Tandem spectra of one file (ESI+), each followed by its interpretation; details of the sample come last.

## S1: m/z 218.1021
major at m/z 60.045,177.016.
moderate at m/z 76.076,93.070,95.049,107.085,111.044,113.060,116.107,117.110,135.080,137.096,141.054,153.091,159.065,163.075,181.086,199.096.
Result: Composition C9H16NO5+; not identified further. A better scan would help confirm this. tR 0.4 min.

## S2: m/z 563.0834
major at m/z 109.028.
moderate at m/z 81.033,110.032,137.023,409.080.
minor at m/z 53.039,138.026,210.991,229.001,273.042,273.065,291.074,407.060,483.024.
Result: Fragments with one fitting formula: 109.028 C6H5O2+, 81.033 C5H5O+. tR 0.7 min.

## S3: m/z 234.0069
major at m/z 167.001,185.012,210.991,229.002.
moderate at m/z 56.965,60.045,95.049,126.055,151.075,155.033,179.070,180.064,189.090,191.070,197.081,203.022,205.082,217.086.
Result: Fragments with one fitting formula: 126.055 C6H8NO2+, 95.049 C6H7O+, 60.045 C2H6NO+. tR 0.5 min.

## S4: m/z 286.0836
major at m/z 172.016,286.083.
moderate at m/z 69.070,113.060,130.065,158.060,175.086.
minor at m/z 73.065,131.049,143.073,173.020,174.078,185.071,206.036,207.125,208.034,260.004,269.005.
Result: Fragments with one fitting formula: 130.065 C9H8N+, 113.060 C6H9O2+, 73.065 C4H9O+, 69.070 C5H9+. Commonly read as 130.065 (indole methylene), though other structures fit. Ranked ion formulas (unconfirmed): C12H17NO5P+ 0.32. tR 1.0 min.

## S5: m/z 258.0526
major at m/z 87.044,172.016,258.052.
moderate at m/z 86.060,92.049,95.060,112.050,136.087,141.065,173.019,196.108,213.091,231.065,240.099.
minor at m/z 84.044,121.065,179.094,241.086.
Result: Fragments with one fitting formula: 141.065 C6H9N2O2+, 136.087 C7H10N3+, 112.050 C4H6N3O+, 95.060 C5H7N2+, 92.049 C6H6N+, 87.044 C4H7O2+, 86.060 C4H8NO+. Ranked ion formulas (unconfirmed): C10H13NO5P+ 0.15. tR 0.4 min.

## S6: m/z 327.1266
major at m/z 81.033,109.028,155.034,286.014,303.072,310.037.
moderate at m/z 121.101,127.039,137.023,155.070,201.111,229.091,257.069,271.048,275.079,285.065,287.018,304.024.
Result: Fragments with one fitting formula: 155.070 C8H11O3+, 155.034 C7H7O4+, 127.039 C6H7O3+, 109.028 C6H5O2+, 81.033 C5H5O+. tR 0.9 min.

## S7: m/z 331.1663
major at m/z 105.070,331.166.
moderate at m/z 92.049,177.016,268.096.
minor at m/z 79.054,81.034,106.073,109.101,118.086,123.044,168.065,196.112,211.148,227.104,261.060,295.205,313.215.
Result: Fragments with one fitting formula: 105.070 C8H9+, 92.049 C6H6N+. tR 0.5 min.

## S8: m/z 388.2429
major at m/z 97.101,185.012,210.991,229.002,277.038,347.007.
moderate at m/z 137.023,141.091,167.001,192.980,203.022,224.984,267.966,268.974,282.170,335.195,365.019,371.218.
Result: Tentative composition C18H34N3O6+. A better scan would help confirm this. Much of the strong signal is not assigned to this ion. tR 0.4 min.

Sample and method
Species: Alternaria
MS platform: Q Exactive
Method: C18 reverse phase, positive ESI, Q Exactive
Material: fungal culture extract
Extract: ethyl acetate
Time: 3 weeks
Data set: Chemical and Genetic Fungal Diversity
Tags: LCMS, ALTERNARIA
